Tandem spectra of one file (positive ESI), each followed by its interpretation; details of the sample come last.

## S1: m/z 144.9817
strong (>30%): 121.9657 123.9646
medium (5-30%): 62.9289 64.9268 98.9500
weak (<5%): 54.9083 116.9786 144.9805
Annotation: Reads as inorganic or metal-containing ion. Elutes at 844 s.

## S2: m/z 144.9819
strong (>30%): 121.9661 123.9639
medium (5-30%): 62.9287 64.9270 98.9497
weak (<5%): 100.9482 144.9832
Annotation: Reads as inorganic or metal-containing ion. Elutes at 846 s.

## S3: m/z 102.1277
strong (>30%): 58.0648 [C3H8N+ loss of C3H8] 102.1279 [C6H16N+ precursor]
medium (5-30%): 46.0643 [C2H8N+ loss of C4H8] 59.0602 72.0802 [C4H10N+ loss of C2H6] 74.0968 [C4H12N+ loss of C2H4]
weak (<5%): 59.0681
Annotation: Likely Triethylamine, CCN(CC)CC (C6H15N, [M+H]+). Class: Organonitrogen compounds. Elutes at 846 s.
Candidates for C6H15N [M+H]+, with the chance of each: Triethylamine, CCN(CC)CC 0.82 | none of these 0.18

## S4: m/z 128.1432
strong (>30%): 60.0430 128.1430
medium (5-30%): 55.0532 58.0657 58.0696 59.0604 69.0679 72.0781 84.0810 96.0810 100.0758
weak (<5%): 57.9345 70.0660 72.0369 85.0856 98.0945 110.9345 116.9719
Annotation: The ion is C8H18N+. Elutes at 847 s.

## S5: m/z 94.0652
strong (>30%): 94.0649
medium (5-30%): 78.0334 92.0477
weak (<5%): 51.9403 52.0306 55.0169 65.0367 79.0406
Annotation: The ion is C6H8N+. This scan alone may not settle the call. Elutes at 847 s.

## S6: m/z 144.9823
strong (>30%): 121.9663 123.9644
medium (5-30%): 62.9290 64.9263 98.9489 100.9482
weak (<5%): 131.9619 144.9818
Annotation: Reads as inorganic or metal-containing ion. Elutes at 848 s.

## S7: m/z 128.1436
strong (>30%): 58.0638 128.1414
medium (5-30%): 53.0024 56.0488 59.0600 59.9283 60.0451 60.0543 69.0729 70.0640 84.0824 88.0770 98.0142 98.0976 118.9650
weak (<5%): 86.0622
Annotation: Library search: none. Formula: undetermined. Elutes at 848 s.

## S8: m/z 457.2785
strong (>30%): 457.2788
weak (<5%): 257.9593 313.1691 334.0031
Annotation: Tentative composition C22H42NaO8+. This scan alone may not settle the call. Elutes at 848 s.

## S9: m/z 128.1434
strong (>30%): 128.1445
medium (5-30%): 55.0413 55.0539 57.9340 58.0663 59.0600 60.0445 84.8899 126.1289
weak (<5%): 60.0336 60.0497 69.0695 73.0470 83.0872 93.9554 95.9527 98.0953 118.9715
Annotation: The ion is C8H18N+. This scan alone may not settle the call. Elutes at 849 s.

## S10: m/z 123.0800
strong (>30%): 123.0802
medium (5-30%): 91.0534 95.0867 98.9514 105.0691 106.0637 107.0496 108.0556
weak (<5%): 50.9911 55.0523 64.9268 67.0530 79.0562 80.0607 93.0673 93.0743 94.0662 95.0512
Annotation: The ion is C8H11O+. Elutes at 851 s.

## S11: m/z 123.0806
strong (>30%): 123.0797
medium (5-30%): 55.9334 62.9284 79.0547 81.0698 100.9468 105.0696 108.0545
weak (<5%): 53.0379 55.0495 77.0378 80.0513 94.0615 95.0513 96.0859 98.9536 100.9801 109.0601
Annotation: C8H11O+; most likely C8H10O as [M+H]+. No structure assigned. Elutes at 852 s.

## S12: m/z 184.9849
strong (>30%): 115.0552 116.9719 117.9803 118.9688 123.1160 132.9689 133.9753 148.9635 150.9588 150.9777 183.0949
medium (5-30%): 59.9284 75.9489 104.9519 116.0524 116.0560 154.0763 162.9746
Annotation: Reads as inorganic or metal-containing ion. Elutes at 853 s.

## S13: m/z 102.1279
strong (>30%): 58.0649 [C3H8N+ loss of C3H8] 102.1279 [C6H16N+ precursor]
medium (5-30%): 46.0647 [C2H8N+ loss of C4H8] 59.0599 74.0972 [C4H12N+ loss of C2H4]
weak (<5%): 60.0635 72.0802 [C4H10N+ loss of C2H6]
Annotation: Likely Triethylamine, CCN(CC)CC (C6H15N, [M+H]+). Class: Organonitrogen compounds. Elutes at 854 s.
Candidates for C6H15N [M+H]+, with the chance of each: Triethylamine, CCN(CC)CC 0.82 | none of these 0.18

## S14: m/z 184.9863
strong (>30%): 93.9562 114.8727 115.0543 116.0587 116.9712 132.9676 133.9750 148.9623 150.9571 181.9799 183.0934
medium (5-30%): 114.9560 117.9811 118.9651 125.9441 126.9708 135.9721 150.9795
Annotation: Reads as inorganic or metal-containing ion. Elutes at 854 s.

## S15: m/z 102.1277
strong (>30%): 58.0652 [C3H8N+ loss of C3H8] 102.1276 [C6H16N+ precursor]
medium (5-30%): 46.0646 [C2H8N+ loss of C4H8] 59.0603 74.0963 [C4H12N+ loss of C2H4]
weak (<5%): 47.0687 60.0656 72.0815 [C4H10N+ loss of C2H6] 75.0996
Annotation: Likely Triethylamine, CCN(CC)CC (C6H15N, [M+H]+). Class: Organonitrogen compounds. Elutes at 855 s.
Candidates for C6H15N [M+H]+, with the chance of each: Triethylamine, CCN(CC)CC 0.82 | none of these 0.18

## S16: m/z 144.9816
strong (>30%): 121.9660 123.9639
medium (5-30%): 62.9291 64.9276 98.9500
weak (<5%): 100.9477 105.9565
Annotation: Reads as inorganic or metal-containing ion. Elutes at 855 s.

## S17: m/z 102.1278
strong (>30%): 58.0649 [C3H8N+ loss of C3H8] 102.1280 [C6H16N+ precursor]
medium (5-30%): 46.0652 [C2H8N+ loss of C4H8] 59.0599 74.0959 [C4H12N+ loss of C2H4]
weak (<5%): 72.0803 [C4H10N+ loss of C2H6] 76.0776
Annotation: Likely Triethylamine, CCN(CC)CC (C6H15N, [M+H]+). Class: Organonitrogen compounds. Elutes at 856 s.
Candidates for C6H15N [M+H]+, with the chance of each: Triethylamine, CCN(CC)CC 0.82 | none of these 0.18

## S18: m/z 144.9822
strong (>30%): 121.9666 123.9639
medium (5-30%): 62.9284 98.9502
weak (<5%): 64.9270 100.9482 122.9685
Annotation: Reads as inorganic or metal-containing ion. Elutes at 857 s.

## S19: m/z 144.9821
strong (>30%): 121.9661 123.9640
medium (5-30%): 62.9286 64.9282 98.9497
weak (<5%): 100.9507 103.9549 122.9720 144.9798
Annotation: Reads as inorganic or metal-containing ion. Elutes at 858 s.

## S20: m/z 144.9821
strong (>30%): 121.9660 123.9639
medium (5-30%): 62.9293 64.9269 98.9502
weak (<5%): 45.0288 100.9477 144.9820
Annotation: Reads as inorganic or metal-containing ion. Elutes at 859 s.

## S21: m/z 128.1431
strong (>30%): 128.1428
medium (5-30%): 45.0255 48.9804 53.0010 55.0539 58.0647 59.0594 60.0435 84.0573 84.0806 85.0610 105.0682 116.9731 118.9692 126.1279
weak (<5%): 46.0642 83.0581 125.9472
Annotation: C8H18N+; most likely C8H17N as [M+H]+. No structure assigned. Elutes at 859 s.

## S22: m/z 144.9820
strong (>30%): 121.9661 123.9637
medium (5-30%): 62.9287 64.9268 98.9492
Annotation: Reads as inorganic or metal-containing ion. Elutes at 860 s.

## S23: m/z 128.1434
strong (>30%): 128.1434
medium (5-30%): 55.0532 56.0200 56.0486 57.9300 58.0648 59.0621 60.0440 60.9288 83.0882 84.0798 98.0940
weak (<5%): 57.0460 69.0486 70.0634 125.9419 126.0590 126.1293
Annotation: The ion is C8H18N+. This scan alone may not settle the call. Elutes at 860 s.

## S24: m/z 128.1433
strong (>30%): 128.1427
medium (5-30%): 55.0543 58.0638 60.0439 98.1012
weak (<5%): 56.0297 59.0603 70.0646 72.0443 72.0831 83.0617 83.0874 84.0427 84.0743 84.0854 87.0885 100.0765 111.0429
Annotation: Tentative composition C8H18N+. Elutes at 861 s.

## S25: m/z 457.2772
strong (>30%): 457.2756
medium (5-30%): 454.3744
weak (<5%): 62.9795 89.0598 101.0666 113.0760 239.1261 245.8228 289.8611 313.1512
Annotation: Tentative composition C22H42NaO8+. Elutes at 861 s.

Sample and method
Acquired on: UHPLC-ESI-MS qTof
Run type: blank
Data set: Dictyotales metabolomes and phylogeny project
